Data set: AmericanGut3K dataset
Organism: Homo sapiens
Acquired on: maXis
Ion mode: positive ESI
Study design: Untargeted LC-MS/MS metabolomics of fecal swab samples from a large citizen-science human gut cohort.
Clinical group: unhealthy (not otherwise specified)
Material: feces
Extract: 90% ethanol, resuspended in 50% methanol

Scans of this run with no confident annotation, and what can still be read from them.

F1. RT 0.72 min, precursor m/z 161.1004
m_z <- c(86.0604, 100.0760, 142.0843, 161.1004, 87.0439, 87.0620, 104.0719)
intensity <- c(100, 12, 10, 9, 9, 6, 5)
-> Ion formula probably C8H17OS+. A better scan would help confirm this. Much of the strong signal is not assigned to this ion.

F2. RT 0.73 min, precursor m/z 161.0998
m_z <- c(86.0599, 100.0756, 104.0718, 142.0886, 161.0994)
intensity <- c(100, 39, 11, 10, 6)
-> Ion formula probably C8H17OS+. A better scan would help confirm this. Much of the strong signal is not assigned to this ion.

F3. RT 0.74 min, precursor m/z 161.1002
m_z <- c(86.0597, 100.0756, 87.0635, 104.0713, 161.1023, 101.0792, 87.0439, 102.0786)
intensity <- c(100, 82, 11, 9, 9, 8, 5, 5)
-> Ion formula probably C8H17OS+. A better scan would help confirm this. Much of the strong signal is not assigned to this ion.
